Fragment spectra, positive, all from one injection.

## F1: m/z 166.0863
84.960	225
110.024	108	C5H4NO2+ (C4H8 lost)
120.081	999	C8H10N+ phenylalanine immonium
121.084	35
142.967	442
166.086	34	precursor
Call: [M+H]+ of C9H11NO2, probably Phenylalanine, NC(Cc1ccccc1)C(=O)O. RT = 39 s.
Possible structures for C9H11NO2 [M+H]+ (probability): Phenylalanine, NC(Cc1ccccc1)C(=O)O 0.84; other 0.16

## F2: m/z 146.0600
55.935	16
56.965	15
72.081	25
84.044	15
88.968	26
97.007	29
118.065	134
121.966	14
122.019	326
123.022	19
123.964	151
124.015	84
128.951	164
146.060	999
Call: Composition C9H8NO+; not identified further. A better scan would help confirm this. RT = 66 s

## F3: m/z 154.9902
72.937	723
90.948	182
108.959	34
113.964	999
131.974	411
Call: Reads as inorganic or metal-containing ion. RT = 86 s

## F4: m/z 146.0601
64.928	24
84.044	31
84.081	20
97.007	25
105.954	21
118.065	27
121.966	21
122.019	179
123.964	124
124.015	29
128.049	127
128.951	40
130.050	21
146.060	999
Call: Composition C9H8NO+; not identified further. RT = 138 s

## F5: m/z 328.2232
70.065	722	C4H8N+
72.081	252	C4H10N+
84.081	37
86.096	180	C5H12N+
120.138	36
130.895	37
169.133	53	C9H17N2O+
180.207	34
197.127	49	C10H17N2O2+
229.154	999	C11H21N2O3+ (C5H9NO lost)
230.156	52
242.203	33
268.235	34
Call: [M+H]+ of C16H29N3O4; a weak lead is Diprotin B, CC(C)CC(NC(=O)C1CCCN1C(=O)C(N)C(C)C)C(=O)O or something close to it. RT = 139 s.
Possible structures for C16H29N3O4 [M+H]+ (probability): Diprotin B, CC(C)CC(NC(=O)C1CCCN1C(=O)C(N)C(C)C)C(=O)O 0.30; CCC(C)C(NC(=O)C1CCCN1C(=O)C(N)C(C)C)C(=O)O 0.11; other 0.59

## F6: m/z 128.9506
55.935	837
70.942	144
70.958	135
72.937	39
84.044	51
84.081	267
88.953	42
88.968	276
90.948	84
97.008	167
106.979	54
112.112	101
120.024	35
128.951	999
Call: Reads as inorganic or metal-containing ion. RT = 57 s

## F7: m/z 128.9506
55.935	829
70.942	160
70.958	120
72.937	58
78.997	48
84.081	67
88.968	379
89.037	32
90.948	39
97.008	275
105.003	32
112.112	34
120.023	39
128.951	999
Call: Reads as inorganic or metal-containing ion. RT = 100 s

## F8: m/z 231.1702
55.055	74	C4H7+
72.081	999	C4H10N+
84.045	65	C4H6NO+
84.960	143
88.926	59
118.014	55
120.080	197	C8H10N+
192.911	144
195.120	70
210.920	92
Call: C11H23N2O3+; most likely C11H22N2O3 as [M+H]+. No structure assigned. A better scan would help confirm this. RT = 64 s.
Possible structures for C11H22N2O3 [M+H]+ (probability): Valylleucine, CC(C)CC(NC(=O)C(N)C(C)C)C(=O)O 0.07; ValylIsoleucine, CCC(C)C(NC(=O)C(N)C(C)C)C(=O)O 0.04; other 0.89

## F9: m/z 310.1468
59.038	55
70.065	84	C4H8N+
84.081	111	C5H10N+
89.961	83
100.022	289	C4H6NS+
111.988	85
146.027	649	C5H8NO2S+
236.107	75
310.146	999	precursor
Call: Best ion formula, uncertain: C16H24NO3S+. A better scan would help confirm this. RT = 119 s.
Possible structures for C16H23NO3S [M+H]+ (probability): CCC(C)(C)c1ccc(OCC2NC(C(=O)O)CS2)cc1 0.14; Cc1ccc(C(C)(C)C)c(OCC2NC(C(=O)O)CS2)c1 0.03; other 0.83

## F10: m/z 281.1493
72.081	999	C4H10N+
84.081	66	C5H10N+
86.097	36
120.081	35
129.102	47	C6H13N2O+
136.076	384	C8H10NO+
165.055	38
182.082	117	C9H12NO3+ (C5H9NO lost)
201.102	33
203.117	32
215.850	34
281.150	72	precursor
Call: [M+H]+ of C14H20N2O4; probably Val-Tyr, CC(C)C(N)C(=O)NC(Cc1ccc(O)cc1)C(=O)O or a near isomer. Likely class: Carboxylic acids and derivatives. RT = 35 s.
Possible structures for C14H20N2O4 [M+H]+ (probability): Val-Tyr, CC(C)C(N)C(=O)NC(Cc1ccc(O)cc1)C(=O)O 0.86; other 0.14

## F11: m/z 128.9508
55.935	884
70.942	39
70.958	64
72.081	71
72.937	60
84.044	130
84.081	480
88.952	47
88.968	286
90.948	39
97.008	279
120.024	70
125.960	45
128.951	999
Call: Reads as inorganic or metal-containing ion. RT = 134 s

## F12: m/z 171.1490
55.054	45	C4H7+
72.045	695	C3H6NO+ (C6H13N lost)
72.081	245	C4H10N+ (C5H9NO lost)
83.086	110	C6H11+ (C3H8N2O lost)
89.071	999	C3H9N2O+ (C6H10 lost)
89.940	105
107.950	68
116.966	56
125.961	107
130.966	320
142.084	53
148.977	719
171.149	910	precursor
Call: Tentatively 3-Cyclohexyl-1,1-dimethylurea, CN(C)C(=O)NC1CCCCC1 (C9H18N2O, [M+H]+). RT = 58 s.
Possible structures for C9H18N2O [M+H]+ (probability): 3-Cyclohexyl-1,1-dimethylurea, CN(C)C(=O)NC1CCCCC1 0.59; other 0.41

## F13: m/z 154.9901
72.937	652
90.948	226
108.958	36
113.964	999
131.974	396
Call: Reads as inorganic or metal-containing ion. RT = 107 s

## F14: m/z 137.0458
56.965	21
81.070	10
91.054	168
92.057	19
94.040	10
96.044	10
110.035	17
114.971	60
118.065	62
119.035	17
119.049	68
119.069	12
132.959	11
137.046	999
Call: Composition C5H5N4O+; not identified further. RT = 34 s

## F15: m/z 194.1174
58.066	211	C3H8N+
135.044	565	C8H7O2+ (C3H9N lost)
136.048	30
194.118	999	precursor
Call: Tentatively (4-carboxyphenyl)methyl-trimethylazanium, C[N+](C)(C)Cc1ccc(C(=O)O)cc1 (C11H16NO2, [M]+). RT = 47 s.
Possible structures for C11H16NO2 [M]+ (probability): (4-carboxyphenyl)methyl-trimethylazanium, C[N+](C)(C)Cc1ccc(C(=O)O)cc1 0.57; (3-carboxyphenyl)methyl-trimethylazanium, C[N+](C)(C)Cc1cccc(C(=O)O)c1 0.06; other 0.37

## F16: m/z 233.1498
69.947	61
74.060	999	C3H8NO+
78.017	60
84.081	69	C5H10N+
84.960	149
86.097	332	C5H12N+
100.075	70	C5H10NO+
107.012	62
132.102	265	C6H14NO2+
158.929	86
187.144	172	C9H19N2O2+ (CH2O2 lost)
204.933	76
233.147	116
Call: C10H21N2O4+; most likely C10H20N2O4 as [M+H]+. No structure assigned. Likely class: Carboxylic acids and derivatives. RT = 34 s.
Possible structures for C10H20N2O4 [M+H]+ (probability): Threonylleucine, CC(C)CC(NC(=O)C(N)C(C)O)C(=O)O 0.30; Thr-Ile, CCC(C)C(NC(=O)C(N)C(C)O)C(=O)O 0.10; other 0.60

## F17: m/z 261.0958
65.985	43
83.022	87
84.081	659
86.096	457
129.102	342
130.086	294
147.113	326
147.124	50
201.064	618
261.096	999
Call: Best ion formula, uncertain: C14H14NO4+. What was isolated is the M+1 isotope of that ion. RT = 32 s

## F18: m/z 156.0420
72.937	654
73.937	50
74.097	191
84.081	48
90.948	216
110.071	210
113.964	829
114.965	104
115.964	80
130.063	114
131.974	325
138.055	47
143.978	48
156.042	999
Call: Not annotated. RT = 49 s

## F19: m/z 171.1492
72.045	671	C3H6NO+ (C6H13N lost)
72.081	124	C4H10N+ (C5H9NO lost)
83.086	124	C6H11+ (C3H8N2O lost)
86.096	112	C5H12N+ (C4H7NO lost)
89.071	799	C3H9N2O+ (C6H10 lost)
89.940	209
97.007	68
107.950	112
116.966	60
125.961	88
130.135	46
130.966	206
148.977	680
171.149	999	precursor
Call: Tentatively 3-Cyclohexyl-1,1-dimethylurea, CN(C)C(=O)NC1CCCCC1 (C9H18N2O, [M+H]+). RT = 120 s.
Possible structures for C9H18N2O [M+H]+ (probability): 3-Cyclohexyl-1,1-dimethylurea, CN(C)C(=O)NC1CCCCC1 0.59; other 0.41

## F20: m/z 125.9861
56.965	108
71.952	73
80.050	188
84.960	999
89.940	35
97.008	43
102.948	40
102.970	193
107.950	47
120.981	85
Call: Likely calcium adduct ion: CaC3H4NO2+. RT = 65 s

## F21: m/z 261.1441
53.934	50
68.902	56
84.044	269	C4H6NO+
84.081	79	C5H10N+
86.096	999	C5H12N+
130.050	126	C5H8NO3+
132.102	581	C6H14NO2+
212.240	81
Call: [M+H]+ of C11H20N2O5; a weak lead is gamma-Glutamylleucine, CC(C)CC(NC(=O)CCC(N)C(=O)O)C(=O)O or something close to it. RT = 54 s.
Possible structures for C11H20N2O5 [M+H]+ (probability): gamma-Glutamylleucine, CC(C)CC(NC(=O)CCC(N)C(=O)O)C(=O)O 0.56; gamma-Glu-Ile, CCC(C)C(NC(=O)CCC(N)C(=O)O)C(=O)O 0.15; 2-[[(4S)-4-amino-4-carboxybutanoyl]amino]hexanoic acid, CCCCC(NC(=O)CCC(N)C(=O)O)C(=O)O 0.08; other 0.21

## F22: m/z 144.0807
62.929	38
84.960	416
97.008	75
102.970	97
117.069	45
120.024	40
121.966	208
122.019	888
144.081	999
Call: Reads as inorganic or metal-containing ion. A better scan would help confirm this. RT = 73 s

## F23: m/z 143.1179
84.960	358
86.096	999	C5H12N+ (C2H3NO lost)
97.008	109
102.970	51
120.023	371
Call: C7H15N2O+; most likely C7H14N2O as [M+H]+. No structure assigned. RT = 36 s

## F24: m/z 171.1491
72.045	507	C3H6NO+ (C6H13N lost)
72.081	193	C4H10N+ (C5H9NO lost)
83.086	177	C6H11+ (C3H8N2O lost)
86.096	76	C5H12N+ (C4H7NO lost)
89.071	914	C3H9N2O+ (C6H10 lost)
89.940	55
125.961	216
130.966	248
148.018	57
148.977	756
152.002	49
171.149	999	precursor
Call: Tentatively 3-Cyclohexyl-1,1-dimethylurea, CN(C)C(=O)NC1CCCCC1 (C9H18N2O, [M+H]+). RT = 79 s.
Possible structures for C9H18N2O [M+H]+ (probability): 3-Cyclohexyl-1,1-dimethylurea, CN(C)C(=O)NC1CCCCC1 0.58; other 0.42

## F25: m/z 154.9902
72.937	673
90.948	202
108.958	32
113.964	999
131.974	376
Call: Reads as inorganic or metal-containing ion. RT = 139 s

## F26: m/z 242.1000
74.081	20
83.061	79
84.044	35	C4H6NO+
84.081	26	C5H10N+
86.096	130	C5H12N+
110.071	21
112.037	46	C3H7NNaO2+
128.032	22	C3H7NNaO3+
129.102	78
153.052	76	C6H10NaO3+ (C3H7NO2 lost)
196.145	31
197.128	27
224.089	95	C9H15NNaO4+ (H2O lost)
242.100	999	precursor
Call: [M+Na]+ of C9H17NO5, probably pantothenic acid, CC(C)(CO)C(O)C(=O)NCCC(=O)O. RT = 32 s.
Possible structures for C9H17NO5 [M+Na]+ (probability): pantothenic acid, CC(C)(CO)C(O)C(=O)NCCC(=O)O 0.85; other 0.15

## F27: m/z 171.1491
55.055	59	C4H7+
72.045	593	C3H6NO+ (C6H13N lost)
83.086	110	C6H11+ (C3H8N2O lost)
89.071	873	C3H9N2O+ (C6H10 lost)
89.940	97
95.098	46
107.950	90
122.900	43
125.961	116
130.967	290
148.018	73
148.977	873
171.149	999	precursor
Call: Tentatively 3-Cyclohexyl-1,1-dimethylurea, CN(C)C(=O)NC1CCCCC1 (C9H18N2O, [M+H]+). RT = 99 s.
Possible structures for C9H18N2O [M+H]+ (probability): 3-Cyclohexyl-1,1-dimethylurea, CN(C)C(=O)NC1CCCCC1 0.60; other 0.40

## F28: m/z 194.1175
58.066	194	C3H8N+
107.049	21
135.044	626	C8H7O2+ (C3H9N lost)
136.048	28
194.117	999	precursor
Call: Tentatively (4-carboxyphenyl)methyl-trimethylazanium, C[N+](C)(C)Cc1ccc(C(=O)O)cc1 (C11H16NO2, [M]+). RT = 108 s.
Possible structures for C11H16NO2 [M]+ (probability): (4-carboxyphenyl)methyl-trimethylazanium, C[N+](C)(C)Cc1ccc(C(=O)O)cc1 0.58; (3-carboxyphenyl)methyl-trimethylazanium, C[N+](C)(C)Cc1cccc(C(=O)O)c1 0.06; other 0.36

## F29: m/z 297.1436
57.033	51	C3H5O+
84.045	62	C4H6NO+
84.081	72	C5H10N+
103.959	59
120.081	103	C8H10N+
159.195	55
192.102	651	C11H14NO2+
193.105	79
255.134	82	C12H19N2O4+ (C2H2O lost)
268.836	62
297.143	999	precursor
Call: C14H21N2O5+; most likely C14H20N2O5 as [M+H]+. No structure assigned. A better scan would help confirm this. RT = 33 s.
Possible structures for C14H20N2O5 [M+H]+ (probability): CC(=O)NC(CCCCn1cc(O)c(=O)cc1C)C(=O)O (in silico) 0.06; CC(=O)NC(CCCCn1ccc(=O)c(O)c1C)C(=O)O (in silico) 0.04; CC(=O)NC(CCCCNCC(=O)c1ccco1)C(=O)O (in silico) 0.03; other 0.87

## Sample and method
Sample origin: Rattus norvegicus
MS platform: Q Exactive
Preparation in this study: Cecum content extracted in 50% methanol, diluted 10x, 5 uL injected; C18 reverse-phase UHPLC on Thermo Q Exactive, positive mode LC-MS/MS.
Run details: material: cecum; method: C18 reverse phase, positive mode, Q Exactive; extract: 50% MeOH; setting: site NY
Dataset: CMI - SEED - Cecum Metabolomics
Accession: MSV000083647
